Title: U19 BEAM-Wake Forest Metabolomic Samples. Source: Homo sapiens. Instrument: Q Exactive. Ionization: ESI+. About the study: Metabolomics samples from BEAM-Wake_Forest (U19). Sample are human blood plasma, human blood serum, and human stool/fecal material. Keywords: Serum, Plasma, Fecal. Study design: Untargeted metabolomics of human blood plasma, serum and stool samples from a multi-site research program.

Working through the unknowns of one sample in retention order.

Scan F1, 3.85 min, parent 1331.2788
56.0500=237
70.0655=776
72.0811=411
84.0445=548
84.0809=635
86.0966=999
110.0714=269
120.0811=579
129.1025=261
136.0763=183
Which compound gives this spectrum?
Small ions: 136.0763 C8H10NO+, 129.1025 C6H13N2O+, 120.0811 C8H10N+, 110.0714 C5H8N3+, 86.0966 C5H12N+, 84.0809 C5H10N+, 84.0445 C4H6NO+, 72.0811 C4H10N+, 70.0655 C4H8N+, 56.0500 C3H6N+. No confident formula. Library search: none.

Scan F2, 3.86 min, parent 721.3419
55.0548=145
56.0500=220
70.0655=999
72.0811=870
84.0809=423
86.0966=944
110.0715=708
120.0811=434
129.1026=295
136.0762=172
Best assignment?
Small ions: 136.0762 C8H10NO+, 129.1026 C6H13N2O+, 120.0811 C8H10N+, 110.0715 C5H8N3+, 86.0966 C5H12N+, 84.0809 C5H10N+, 72.0811 C4H10N+, 70.0655 C4H8N+, 56.0500 C3H6N+, 55.0548 C4H7+. No confident formula. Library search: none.

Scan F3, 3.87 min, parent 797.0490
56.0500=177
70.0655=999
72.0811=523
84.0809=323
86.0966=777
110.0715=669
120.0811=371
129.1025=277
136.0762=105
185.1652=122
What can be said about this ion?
Small ions: 136.0762 C8H10NO+, 129.1025 C6H13N2O+, 120.0811 C8H10N+, 110.0715 C5H8N3+, 86.0966 C5H12N+, 84.0809 C5H10N+, 72.0811 C4H10N+, 70.0655 C4H8N+, 56.0500 C3H6N+. No confident formula. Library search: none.

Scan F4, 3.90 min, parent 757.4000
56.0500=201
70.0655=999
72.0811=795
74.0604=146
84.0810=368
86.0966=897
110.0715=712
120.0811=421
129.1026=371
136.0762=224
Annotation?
Small ions: 136.0762 C8H10NO+, 129.1026 C6H13N2O+, 120.0811 C8H10N+, 110.0715 C5H8N3+, 86.0966 C5H12N+, 84.0810 C5H10N+, 74.0604 C3H8NO+, 72.0811 C4H10N+, 70.0655 C4H8N+, 56.0500 C3H6N+. No confident formula. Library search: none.

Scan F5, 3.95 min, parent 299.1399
91.8889=102
164.9209=110
184.8893=150
225.1028=87 "C14H13N2O+"
239.1184=101 "C15H15N2O+"
255.1129=120 "C15H15N2O2+"
257.1293=61 "C15H17N2O2+"
271.1448=134 "C16H19N2O2+"
283.1082=56 "C16H15N2O3+"
299.1392=999 "precursor"
Annotation?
C17H19N2O3+; most likely C17H18N2O3 as [M+H]+. No structure assigned. A better scan would help confirm this.

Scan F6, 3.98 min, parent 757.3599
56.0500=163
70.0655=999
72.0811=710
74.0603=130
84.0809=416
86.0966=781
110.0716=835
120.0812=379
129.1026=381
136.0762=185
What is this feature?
Small ions: 136.0762 C8H10NO+, 129.1026 C6H13N2O+, 120.0812 C8H10N+, 110.0716 C5H8N3+, 86.0966 C5H12N+, 84.0809 C5H10N+, 74.0603 C3H8NO+, 72.0811 C4H10N+, 70.0655 C4H8N+, 56.0500 C3H6N+. Ranked ion formulas (unconfirmed): C37H53N6O9S+, score 0.10. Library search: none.

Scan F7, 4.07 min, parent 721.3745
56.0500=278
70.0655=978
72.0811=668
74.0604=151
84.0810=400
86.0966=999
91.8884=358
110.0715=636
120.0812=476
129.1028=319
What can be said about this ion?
Small ions: 129.1028 C6H13N2O+, 120.0812 C8H10N+, 110.0715 C5H8N3+, 86.0966 C5H12N+, 84.0810 C5H10N+, 74.0604 C3H8NO+, 72.0811 C4H10N+, 70.0655 C4H8N+, 56.0500 C3H6N+. No confident formula. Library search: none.

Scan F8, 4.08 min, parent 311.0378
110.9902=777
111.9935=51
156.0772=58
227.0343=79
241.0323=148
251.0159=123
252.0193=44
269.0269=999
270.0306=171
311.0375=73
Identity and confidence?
Losses from the precursor: C2H2O to 269.0269, C2H4O2 to 251.0159. Small ions: 156.0772 C6H10N3O2+. Ranked ion formulas (unconfirmed): C17H11O4S+, score 0.35. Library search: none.

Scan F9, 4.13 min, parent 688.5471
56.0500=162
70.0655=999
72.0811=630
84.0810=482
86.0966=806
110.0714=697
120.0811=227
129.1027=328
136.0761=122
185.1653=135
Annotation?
Small ions: 136.0761 C8H10NO+, 129.1027 C6H13N2O+, 120.0811 C8H10N+, 110.0714 C5H8N3+, 86.0966 C5H12N+, 84.0810 C5H10N+, 72.0811 C4H10N+, 70.0655 C4H8N+, 56.0500 C3H6N+. Ranked ion formulas (unconfirmed): C37H74N3O8+, score 0.09. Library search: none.

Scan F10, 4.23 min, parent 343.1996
60.0813=138 "C3H10N+"
81.0701=103 "C6H9+"
85.0286=865 "C4H5O2+"
112.0997=168
123.0806=110 "C8H11O+"
240.2324=502
241.2359=82
291.1951=113 "C18H27O3+"
300.0249=78
343.1997=999 "precursor"
Annotation?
C18H28N2NaO3+; most likely C18H28N2O3 as [M+Na]+. No structure assigned. This ion alone may not settle the call.

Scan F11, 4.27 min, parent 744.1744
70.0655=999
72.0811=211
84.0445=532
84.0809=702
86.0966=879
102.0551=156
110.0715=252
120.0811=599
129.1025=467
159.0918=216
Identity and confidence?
Small ions: 159.0918 C10H11N2+, 129.1025 C6H13N2O+, 120.0811 C8H10N+, 110.0715 C5H8N3+, 102.0551 C4H8NO2+, 86.0966 C5H12N+, 84.0809 C5H10N+, 84.0445 C4H6NO+, 72.0811 C4H10N+, 70.0655 C4H8N+. No confident formula. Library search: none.

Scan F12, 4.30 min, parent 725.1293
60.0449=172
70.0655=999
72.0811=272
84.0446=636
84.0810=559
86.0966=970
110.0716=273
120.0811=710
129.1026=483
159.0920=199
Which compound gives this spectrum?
Small ions: 159.0920 C10H11N2+, 129.1026 C6H13N2O+, 120.0811 C8H10N+, 110.0716 C5H8N3+, 86.0966 C5H12N+, 84.0810 C5H10N+, 84.0446 C4H6NO+, 72.0811 C4H10N+, 70.0655 C4H8N+, 60.0449 C2H6NO+. No confident formula. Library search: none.

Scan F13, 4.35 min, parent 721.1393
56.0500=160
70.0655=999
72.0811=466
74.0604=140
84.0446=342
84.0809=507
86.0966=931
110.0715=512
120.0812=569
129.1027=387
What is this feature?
Small ions: 129.1027 C6H13N2O+, 120.0812 C8H10N+, 110.0715 C5H8N3+, 86.0966 C5H12N+, 84.0809 C5H10N+, 84.0446 C4H6NO+, 74.0604 C3H8NO+, 72.0811 C4H10N+, 70.0655 C4H8N+, 56.0500 C3H6N+. No confident formula. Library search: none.

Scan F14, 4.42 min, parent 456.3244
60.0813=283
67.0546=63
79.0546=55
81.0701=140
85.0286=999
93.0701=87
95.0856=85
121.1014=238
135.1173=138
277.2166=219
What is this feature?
Small ions: 135.1173 C10H15+, 121.1014 C9H13+, 95.0856 C7H11+, 93.0701 C7H9+, 85.0286 C4H5O2+, 81.0701 C6H9+, 79.0546 C6H7+, 67.0546 C5H7+, 60.0813 C3H10N+. Ranked ion formulas (unconfirmed): C25H47NO4P+, score 0.23. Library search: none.

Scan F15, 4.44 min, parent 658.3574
86.0966=151 "C5H12N+"
110.0603=297 "C6H8NO+"
145.1015=536 "C11H13+"
149.1327=261 "C11H17+"
309.2579=999 "C23H33+"
310.2613=309
337.2524=183 "C24H33O+"
355.2632=487 "C24H35O2+"
373.2743=293 "C24H37O3+"
482.3271=219 "C30H44NO4+"
What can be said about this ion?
C36H52NO10+; most likely C36H51NO10 as [M+H]+. No structure assigned.
Structure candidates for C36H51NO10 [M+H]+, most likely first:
- CC(CCC(=O)Nc1ccc(OC2OC(C(=O)O)C(O)C(O)C2O)cc1)C1CCC2C3CCC4CC(O)CCC4(C)C3CC(=O)C12C (in silico): 17%
- other: 83%

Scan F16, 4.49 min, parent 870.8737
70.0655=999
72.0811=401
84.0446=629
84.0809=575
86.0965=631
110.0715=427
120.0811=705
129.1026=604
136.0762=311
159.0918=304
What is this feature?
Small ions: 159.0918 C10H11N2+, 136.0762 C8H10NO+, 129.1026 C6H13N2O+, 120.0811 C8H10N+, 110.0715 C5H8N3+, 86.0965 C5H12N+, 84.0809 C5H10N+, 84.0446 C4H6NO+, 72.0811 C4H10N+, 70.0655 C4H8N+. No confident formula. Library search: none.

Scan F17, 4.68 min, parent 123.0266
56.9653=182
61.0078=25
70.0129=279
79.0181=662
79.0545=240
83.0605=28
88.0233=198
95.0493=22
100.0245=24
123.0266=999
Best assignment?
No confident formula. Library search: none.

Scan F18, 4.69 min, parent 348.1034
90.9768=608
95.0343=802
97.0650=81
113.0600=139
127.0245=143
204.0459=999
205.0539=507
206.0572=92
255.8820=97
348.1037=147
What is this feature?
Ranked ion formulas (unconfirmed): C14H23NO5PS+, score 0.58. If right, neutral C14H22NO5PS, [M+H]+. Assuming C14H23NO5PS+: fragments: 204.0459 C4H15NO4PS+, 113.0600 C6H9O2+, 97.0650 C6H9O+. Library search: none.

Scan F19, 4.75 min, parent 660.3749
110.0603=984 "C6H8NO+"
135.1174=202 "C10H15+"
192.1024=216 "C11H14NO2+"
215.1794=208 "C16H23+"
229.1592=172 "C16H21O+"
321.2577=344 "C24H33+"
339.2686=825 "C24H35O+"
340.2714=235
448.3216=999 "C30H42NO2+"
449.3248=364
Annotation?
Best ion formula, uncertain: C36H54NO10+. Likely class: Steroids and steroid derivatives.

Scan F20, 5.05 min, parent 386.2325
69.0704=88 "C5H9+"
93.0700=123 "C7H9+"
105.0702=182 "C8H9+"
117.0702=179 "C9H9+"
131.0861=246 "C10H11+"
173.1328=484 "C13H17+"
208.8815=78
223.1699=81 "C14H23O2+"
323.2010=999 "C22H27O2+"
324.2046=294
What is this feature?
[M+NH4]+ of C23H28O4; best candidate, uncertain: CC(C(=O)O)c1ccc(CCCCCc2ccc(C(C)C(=O)O)cc2)cc1.
Structure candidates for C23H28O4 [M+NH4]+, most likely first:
- CC(C(=O)O)c1ccc(CCCCCc2ccc(C(C)C(=O)O)cc2)cc1: 51%
- 2-[4-[7-[4-(carboxymethyl)phenyl]heptyl]phenyl]acetic acid, O=C(O)Cc1ccc(CCCCCCCc2ccc(CC(=O)O)cc2)cc1: 9%
- CC(C(=O)O)c1ccc(CC(C)(C)Cc2ccc(C(C)C(=O)O)cc2)cc1: 5%
- other: 35%

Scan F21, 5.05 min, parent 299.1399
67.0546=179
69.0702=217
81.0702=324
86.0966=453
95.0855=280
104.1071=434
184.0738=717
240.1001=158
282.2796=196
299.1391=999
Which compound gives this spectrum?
Small ions: 104.1071 C5H14NO+, 95.0855 C7H11+, 86.0966 C5H12N+, 81.0702 C6H9+, 69.0702 C5H9+, 67.0546 C5H7+. No confident formula. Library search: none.

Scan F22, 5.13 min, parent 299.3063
57.0704=29
69.0702=28
81.0701=36
89.0598=30
95.0856=29
164.9208=45
184.8893=144
282.2794=999 "C18H36NO+"
283.2829=229
299.3060=73 "precursor"
Which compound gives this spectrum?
[M+H]+ of C18H38N2O; a weak lead is N-(2-aminoethyl)hexadecanamide, CCCCCCCCCCCCCCCC(=O)NCCN or something close to it.
Structure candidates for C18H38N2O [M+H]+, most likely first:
- N-(2-aminoethyl)hexadecanamide, CCCCCCCCCCCCCCCC(=O)NCCN: 57%
- other: 43%

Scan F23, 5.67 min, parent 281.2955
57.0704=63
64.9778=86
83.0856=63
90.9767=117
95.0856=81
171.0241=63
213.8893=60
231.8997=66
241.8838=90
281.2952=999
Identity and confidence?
Small ions: 95.0856 C7H11+, 83.0856 C6H11+, 57.0704 C4H9+. No confident formula. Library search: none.

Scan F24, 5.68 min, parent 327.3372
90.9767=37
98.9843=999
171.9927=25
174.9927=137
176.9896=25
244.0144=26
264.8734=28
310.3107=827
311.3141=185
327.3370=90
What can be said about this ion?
The ion is C20H43N2O+. A better scan would help confirm this. Much of the strong signal is not assigned to this ion.

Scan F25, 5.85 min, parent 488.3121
90.9768=186
120.9666=142
145.9982=159 "C2H6NNaO3P+"
176.9927=693 "C3H7NaO5P+"
195.0040=77 "C3H9NaO6P+"
216.9231=120
427.2597=87 "C21H41NaO5P+"
445.2692=999 "C21H43NaO6P+"
446.2724=340
488.3109=108 "precursor"
Identity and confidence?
A weak lead: LPE O-18:1, C23H48NO6P, [M+Na]+. This ion alone may not settle the call.

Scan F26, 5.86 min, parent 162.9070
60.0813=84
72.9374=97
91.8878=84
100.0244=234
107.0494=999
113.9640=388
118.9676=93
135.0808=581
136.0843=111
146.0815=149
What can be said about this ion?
No confident formula. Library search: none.

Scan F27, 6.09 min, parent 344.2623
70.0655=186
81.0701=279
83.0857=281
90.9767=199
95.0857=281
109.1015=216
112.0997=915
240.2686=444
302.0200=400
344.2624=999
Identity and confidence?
Small ions: 109.1015 C8H13+, 95.0857 C7H11+, 83.0857 C6H11+, 81.0701 C6H9+, 70.0655 C4H8N+. No confident formula. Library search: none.

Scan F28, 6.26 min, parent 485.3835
57.0704=681 "C4H9+"
67.0546=530 "C5H7+"
71.0859=661 "C5H11+"
81.0701=999 "C6H9+"
95.0857=724 "C7H11+"
109.1016=484 "C8H13+"
277.2170=487
291.2324=593
451.3018=634
469.3259=515
Best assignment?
C28H53O6+; most likely C28H52O6 as [M+H]+. No structure assigned.

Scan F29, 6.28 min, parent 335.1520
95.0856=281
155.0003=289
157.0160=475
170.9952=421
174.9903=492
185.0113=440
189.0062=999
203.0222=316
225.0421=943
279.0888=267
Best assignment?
Losses from the precursor: C4H8 to 279.0888. Small ions: 95.0856 C7H11+. No confident formula. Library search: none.

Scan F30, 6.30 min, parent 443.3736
69.0703=123 "C5H9+"
81.0701=112 "C6H9+"
90.9767=156
91.0574=112
95.0856=96 "C7H11+"
109.1014=163 "C8H13+"
139.1123=151 "C9H15O+"
161.1325=94 "C12H17+"
389.3417=999 "C26H45O2+"
390.3453=331
Annotation?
Best ion formula, uncertain: C26H51O5+.
